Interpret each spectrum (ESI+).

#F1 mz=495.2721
126.023 54 "C2H8NO3S+"
144.102 14 "C7H14NO2+"
163.147 30 "C12H19+"
181.158 33 "C12H21O+"
226.182 10
245.174 30 "C13H25O4+"
283.188 30 "C16H27O4+"
316.159 25 "C15H26NO4S+ loss of C7H17NO4"
329.198 10
334.163 11
369.272 15 "C20H37N2O4+ loss of C2H6O4S"
370.256 100 "C20H36NO5+ loss of C2H7NO3S"
371.262 29
495.272 67 "C22H43N2O8S+ (precursor)"
Likely formula C22H42N2O8S ([M+H]+, ion C22H43N2O8S+). Estimated probability 0.85. Retention time: 3.6 min.
Chance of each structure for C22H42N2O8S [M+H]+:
- 0.21 C[N+](C)(C)CC(CC(=O)[O-])OC(=O)CCCCCCCCCCCC(=O)NCCS(=O)(=O)O (in silico)
- 0.79 other

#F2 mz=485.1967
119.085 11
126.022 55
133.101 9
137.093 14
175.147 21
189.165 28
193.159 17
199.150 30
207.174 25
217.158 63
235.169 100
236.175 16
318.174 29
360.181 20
By mass alone: 133.101 C10H13+, 119.085 C9H11+. Retention time: 3.5 min.

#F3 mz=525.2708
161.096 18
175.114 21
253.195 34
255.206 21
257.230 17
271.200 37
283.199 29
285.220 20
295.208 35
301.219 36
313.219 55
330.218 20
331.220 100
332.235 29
Best ion formula, uncertain: C27H41O10+. Much of the strong signal is not assigned to this ion. Retention time: 3.7 min.

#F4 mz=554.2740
148.004 100 "C2H7NNaO3S+"
347.235 13
365.244 15
383.254 10 "C23H36NaO3+ loss of C3H9NO5S"
478.256 11
482.235 10
500.245 93
501.248 27
502.245 10
518.253 49
519.255 18
536.264 33 "C26H43NNaO7S+ loss of H2O"
537.272 11 "C26H44NNaO7S+•"
552.230 21
[M+Na]+ of C26H45NO8S; a weak lead is CC(CC(O)C(=O)NCCS(=O)(=O)O)C1CCC2C3C(O)CC4CC(O)CCC4(C)C3CC(O)C12C or something close to it. Estimated probability 0.51. Retention time: 4.0 min.
Chance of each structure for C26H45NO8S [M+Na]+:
- 0.39 CC(CC(O)C(=O)NCCS(=O)(=O)O)C1CCC2C3C(O)CC4CC(O)CCC4(C)C3CC(O)C12C
- 0.05 CC(CC(O)C(=O)NCCS(=O)(=O)O)C1CC(O)C2C3C(O)CC4CC(O)CCC4(C)C3CCC12C
- 0.56 other

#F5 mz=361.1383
185.112 15
199.086 18 "C12H11N2O+ loss of C6H10O5"
200.092 26 "C9H14NO4+ loss of C9H7NO2"
213.098 26 "C10H15NO4+•"
227.115 23 "C11H17NO4+•"
228.089 16 "C13H12N2O2+•"
241.098 20 "C14H13N2O2+ loss of C4H8O4"
253.088 14
255.104 27
256.094 12 "C12H16O6+•"
256.117 12 "C12H18NO5+ loss of C6H3NO"
273.121 100 "C15H17N2O3+ loss of C3H4O3"
283.112 23
301.110 33
Likely formula C18H20N2O6 ([M+H]+, ion C18H21N2O6+). A better scan would help confirm this. Estimated probability 0.90. Retention time: 3.1 min.
Chance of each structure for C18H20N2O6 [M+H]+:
- 0.08 CC1=C(CCC(=O)O)C(=Cc2[nH]c(C=O)c(C)c2CCC(=O)O)NC1=O (in silico)
- 0.03 Cc1c(-c2[nH]c(C=O)c(CCC(=O)O)c2C)[nH]c(C=O)c1CCC(=O)O (in silico)
- 0.03 Cc1c(C=O)[nH]c(-c2[nH]c(C=O)c(C)c2CCC(=O)O)c1CCC(=O)O (in silico)
- 0.86 other

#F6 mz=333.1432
212.105 12 "C14H14NO+ loss of C3H7NO4"
213.096 12
226.074 21 "C13H10N2O2+•"
227.083 17 "C13H11N2O2+ loss of C4H10O3"
227.119 23 "C14H15N2O+ loss of C3H6O4"
229.100 12
240.088 20 "C14H12N2O2+•"
241.096 65 "C14H13N2O2+ loss of C3H8O3"
242.098 14
253.194 9
255.110 100
256.116 21
268.086 9
283.106 26 "C16H15N2O3+ loss of CH6O2"
Likely formula C17H20N2O5 ([M+H]+, ion C17H21N2O5+). Estimated probability 0.89. Retention time: 3.7 min.

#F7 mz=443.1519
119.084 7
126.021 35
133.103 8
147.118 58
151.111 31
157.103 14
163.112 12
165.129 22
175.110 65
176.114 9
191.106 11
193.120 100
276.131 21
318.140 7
By mass alone: 163.112 C11H15O+. Retention time: 2.5 min.

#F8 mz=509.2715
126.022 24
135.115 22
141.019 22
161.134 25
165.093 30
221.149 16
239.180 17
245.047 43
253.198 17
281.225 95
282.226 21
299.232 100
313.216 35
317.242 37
Best ion formula, uncertain: C27H41O9+. A better scan would help confirm this. Much of the strong signal is not assigned to this ion. Retention time: 3.7 min.

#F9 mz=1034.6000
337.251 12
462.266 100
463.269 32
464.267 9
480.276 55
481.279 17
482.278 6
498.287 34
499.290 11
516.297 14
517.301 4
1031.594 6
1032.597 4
Best ion formula, uncertain: C46H92N5O16S2+. Another ion of the same compound would help confirm this. Estimated probability 0.57. Retention time: 4.1 min.

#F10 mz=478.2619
126.023 84
183.115 34 "C14H15+"
185.133 47 "C14H17+"
199.149 47 "C15H19+"
208.063 100 "C7H14NO4S+"
209.132 44 "C16H17+"
211.150 32 "C13H23S+"
213.163 56 "C16H21+"
225.162 26 "C17H21+"
227.143 64 "C16H19O+"
319.240 46 "C24H31+ loss of C2H9NO5S"
335.233 30
337.251 72 "C24H33O+ loss of C2H7NO4S"
462.271 54
Best ion formula, uncertain: C26H40NO5S+. Estimated probability 0.58. Retention time: 4.0 min.

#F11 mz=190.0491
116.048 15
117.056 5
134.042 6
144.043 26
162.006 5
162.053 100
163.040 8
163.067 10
Composition C10H8NO3+; not identified further. A better scan would help confirm this. Retention time: 1.5 min.

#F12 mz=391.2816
147.080 4 "C10H11O+"
149.022 100 "C8H5O3+"
150.029 13
237.109 4
255.118 4
Best ion formula, uncertain: C24H39O4+. Estimated probability 0.70. Retention time: 3.4 min.

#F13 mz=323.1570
109.071 9
114.059 7
124.078 17
136.076 60 "C8H10NO+ loss of C8H13NO4"
138.085 9
151.111 11 "C10H15O+ loss of C6H8N2O4"
164.071 100 "C9H10NO2+ loss of C7H13NO3"
164.101 7
165.060 16
165.080 11
179.108 11
182.083 21
183.085 8
237.091 7
Best ion formula, uncertain: C16H23N2O5+. A better scan would help confirm this. Estimated probability 0.86. Retention time: 3.1 min.

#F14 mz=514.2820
126.021 20 "C2H8NO3S+"
148.003 24
197.130 29
199.144 21
208.064 20 "C7H14NO4S+"
213.163 30 "C16H21+"
243.138 39 "C16H19O2+"
307.241 72 "C23H31+"
325.253 35
335.236 63 "C24H31O+ loss of C2H13NO6S"
353.247 100 "C24H33O2+ loss of C2H11NO5S"
354.248 24
371.256 25 "C24H35O3+ loss of C2H9NO4S"
496.280 21
[M+H]+ of C26H43NO7S; a weak lead is CC(CCC(=O)NCCS(=O)(=O)O)C1CCC2C3C(O)CC4CC(O)CCC4(C)C3CC(=O)C12C or something close to it. Class: Steroids and steroid derivatives. Estimated probability 0.64. Retention time: 3.6 min.
Chance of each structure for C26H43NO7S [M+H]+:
- 0.41 CC(CCC(=O)NCCS(=O)(=O)O)C1CCC2C3C(O)CC4CC(O)CCC4(C)C3CC(=O)C12C
- 0.59 other

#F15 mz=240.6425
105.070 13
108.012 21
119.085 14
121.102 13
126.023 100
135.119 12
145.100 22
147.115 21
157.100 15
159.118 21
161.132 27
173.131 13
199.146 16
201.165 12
Unknown. Retention time: 4.2 min.

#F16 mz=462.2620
126.022 100 "C2H8NO3S+"
145.101 24 "C11H13+"
147.117 26 "C11H15+"
185.134 33 "C11H21S+"
199.146 54 "C15H19+"
201.164 23 "C15H21+"
208.063 51 "C7H14NO4S+"
209.133 45 "C16H17+"
213.162 38 "C16H21+"
227.144 57 "C16H19O+"
227.177 25
319.239 42 "C24H31+ loss of C2H9NO4S"
337.251 75 "C24H33O+ loss of C2H7NO3S"
462.269 73 "C26H40NO4S+ (precursor)"
Best ion formula, uncertain: C26H40NO4S+. Estimated probability 0.64. Retention time: 4.0 min.

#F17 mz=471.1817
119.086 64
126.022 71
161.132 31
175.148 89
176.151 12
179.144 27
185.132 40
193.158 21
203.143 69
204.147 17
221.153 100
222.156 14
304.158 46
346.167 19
By mass alone: 161.132 C12H17+, 119.086 C9H11+. Retention time: 3.2 min.

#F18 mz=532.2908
126.021 44 "C2H8NO3S+"
199.145 19
208.061 27 "C10H10NO4+"
209.131 23 "C16H17+"
225.160 23
227.142 41 "C16H19O+"
235.149 20
317.224 31 "C24H29+"
335.232 100
336.241 25
353.247 24 "C24H33O2+ loss of C2H13NO6S"
460.249 68 "C26H38NO4S+ loss of H8O4"
461.261 29 "C26H39NO4S+•"
478.258 22
Likely formula C26H45NO8S ([M+H]+, ion C26H46NO8S+). Estimated probability 0.97. Retention time: 3.5 min.
Chance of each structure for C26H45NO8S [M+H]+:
- 0.04 CC(CCC(=O)NCCS(=O)(=O)O)C1CCC2(O)C3C(O)CC4CC(O)CC(O)C4(C)C3CCC12C
- 0.03 CC(CCC(=O)NCCS(=O)(=O)O)C1CCC2C3C(O)C(O)C4CC(O)CCC4(C)C3CC(O)C12C (in silico)
- 0.03 CC(CCC(=O)NCCS(=O)(=O)O)C1CCC2C3C(O)CC4CC(O)CC(O)C4(C)C3CC(O)C12C (in silico)
- 0.90 other

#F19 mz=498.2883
126.022 85 "C2H8NO3S+"
147.118 32
149.099 24 "C7H17OS+"
199.146 32
208.062 50 "C7H14NO4S+"
209.124 26
213.163 43 "C16H21+"
221.189 23 "C15H25O+"
227.151 38
249.181 55
319.244 32 "C21H35S+ loss of C5H9NO6"
337.250 100 "C24H33O+ loss of C2H11NO5S"
338.255 36
462.262 68
Likely Taurocholic acid, CC(CCC(=O)NCCS(=O)(=O)O)C1CCC2C3C(O)CC4CC(O)CCC4(C)C3CC(O)C12C or a close isomer (C26H45NO7S, [M+H-H2O]+). Estimated probability 0.89. Retention time: 3.8 min.
Chance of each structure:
- 0.48 Taurocholic acid, CC(CCC(=O)NCCS(=O)(=O)O)C1CCC2C3C(O)CC4CC(O)CCC4(C)C3CC(O)C12C as [M+H-H2O]+
- 0.04 CC(CCC(=O)NCCS(=O)(=O)O)C1CCC2(O)C3C(O)CC4CC(O)CCC4(C)C3CCC12C as [M+H-H2O]+
- 0.03 CC(CCC(=O)NCCS(=O)(=O)O)C1CCC2C3CCC4CC(=O)CCC4(C)C3CC(O)C12C as [M+H]+ (in silico)
- 0.45 other

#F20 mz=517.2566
126.019 13 "C5H4NO3+"
144.101 6 "C7H14NO2+"
148.004 100 "C2H7NNaO3S+"
248.158 26
249.177 13
288.186 6
332.183 5
333.168 22
356.148 23 "C15H27NNaO5S+ loss of C7H15NO3"
388.153 6
396.183 9
430.156 7
458.184 17 "C19H33NNaO8S+ loss of C3H9N"
517.253 14 "C22H42N2NaO8S+ (precursor)"
Likely formula C22H42N2O8S ([M+Na]+, ion C22H42N2NaO8S+). Another ion of the same compound would help confirm this. Estimated probability 0.74. Retention time: 3.7 min.

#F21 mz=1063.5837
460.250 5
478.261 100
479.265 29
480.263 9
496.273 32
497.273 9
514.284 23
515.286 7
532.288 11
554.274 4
Likely formula C26H45NO8S ([2M+H]+, ion C52H91N2O16S2+). Another ion of the same compound would help confirm this. Estimated probability 0.80. Retention time: 4.0 min.

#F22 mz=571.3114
229.156 17
279.208 23 "C21H27+"
281.173 18 "C16H25O4+"
281.228 100 "C21H29+"
282.234 22 "C21H30+•"
305.229 17 "C16H33O5+"
323.237 66
341.246 92 "C23H33O2+"
342.240 33
499.262 40
517.276 35 "C29H41O8+ loss of 3 H2O"
518.290 25 "C29H42O8+•"
534.196 20
552.215 18
Best ion formula, uncertain: C29H47O11+. Estimated probability 0.55. Retention time: 4.3 min.

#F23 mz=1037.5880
462.266 60
463.269 39
464.266 23
480.277 100
481.278 56
482.277 38 "C33H38O3+•"
483.276 12
498.287 72
499.291 39
500.288 30 "C33H40O4+•"
516.298 47
517.300 23
518.299 17
538.280 16
Composition C52H93O16S2+; not identified further. A better scan would help confirm this. Estimated probability 0.93. Retention time: 4.3 min.
Chance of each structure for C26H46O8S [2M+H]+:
- 0.30 CC(CCC(CCO)OS(=O)(=O)O)C1CCC2C3C(O)CC4CC(O)CCC4(C)C3CC(O)C12C
- 0.70 other

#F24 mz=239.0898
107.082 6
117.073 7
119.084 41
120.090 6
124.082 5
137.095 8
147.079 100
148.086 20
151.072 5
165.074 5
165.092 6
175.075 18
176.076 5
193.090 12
Ranked ion formulas (unconfirmed): C12H15O5+ 0.85. Top candidate: [M+H]+ of C12H14O5. If C12H15O5+: fragment formulas: 175.075 C11H11O2+, 165.092 C10H13O2+, 147.079 C10H11O+, 137.095 C9H13O+, 119.084 C9H11+. Mass differences fit CH2O2 + H2O to 175.075. Retention time: 2.7 min.

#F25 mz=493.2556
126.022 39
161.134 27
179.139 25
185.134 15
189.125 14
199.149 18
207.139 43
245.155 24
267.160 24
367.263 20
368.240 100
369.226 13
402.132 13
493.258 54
Unknown. Retention time: 3.5 min.

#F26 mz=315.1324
199.089 21
199.123 25 "C13H15N2+ loss of C4H4O4"
210.092 24 "C14H12NO+ loss of C3H7NO3"
211.090 20
212.095 26 "C13H12N2O+•"
226.107 15 "C11H16NO4+ loss of C6H3N"
227.118 100 "C14H15N2O+ loss of C3H4O3"
228.119 17
240.090 15 "C14H12N2O2+•"
241.129 21
255.112 79 "C15H15N2O2+ loss of C2H4O2"
256.111 23 "C16H16O3+•"
269.130 16
272.116 18 "C15H16N2O3+•"
Likely formula C17H18N2O4 ([M+H]+, ion C17H19N2O4+). Estimated probability 0.82. Retention time: 3.8 min.
Chance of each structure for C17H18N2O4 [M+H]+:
- 0.10 C=CC1=C(C)C(=O)NC1=Cc1[nH]c(C=O)c(CCC(=O)O)c1C
- 0.04 C=CC1=C(C)C(=Cc2[nH]c(C=O)c(CCC(=O)O)c2C)NC1=O
- 0.86 other

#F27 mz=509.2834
126.021 62 "C2H8NO3S+"
144.102 16 "C7H14NO2+"
177.163 19 "C13H21+"
195.177 15
240.193 14
259.187 35
297.207 21 "C17H29O4+"
315.223 17
330.169 19 "C16H26O7+•"
348.180 14
383.289 22 "C21H39N2O4+ loss of C2H6O4S"
384.270 100
385.273 34
509.287 64 "C23H45N2O8S+ (precursor)"
Likely formula C23H44N2O8S ([M+H]+, ion C23H45N2O8S+). A better scan would help confirm this. Estimated probability 0.72. Retention time: 3.9 min.
Chance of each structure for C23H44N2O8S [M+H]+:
- 0.16 C[N+](C)(C)CC(CC(=O)[O-])OC(=O)CCCCCCCCCCCCC(=O)NCCS(=O)(=O)O (in silico)
- 0.84 other

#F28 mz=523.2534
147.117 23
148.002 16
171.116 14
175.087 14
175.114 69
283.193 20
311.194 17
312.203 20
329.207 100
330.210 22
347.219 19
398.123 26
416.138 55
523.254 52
Best ion formula, uncertain: C27H39O10+. A better scan would help confirm this. Much of the strong signal is not assigned to this ion. Retention time: 3.5 min.

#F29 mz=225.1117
109.066 24
122.071 6
125.060 15 "C7H9O2+ loss of C5H8O2"
137.096 56 "C9H13O+ loss of C3H4O3"
138.097 5
165.091 100 "C10H13O2+ loss of C2H4O2"
166.095 14
Likely formula C12H16O4 ([M+H]+, ion C12H17O4+). Estimated probability 0.78. Retention time: 4.2 min.

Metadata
Source given for the study: animalia
Instrument: maXis
Preparation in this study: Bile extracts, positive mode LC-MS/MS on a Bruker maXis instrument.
Method: positive mode LC-MS/MS, maXis
Material: bile
Data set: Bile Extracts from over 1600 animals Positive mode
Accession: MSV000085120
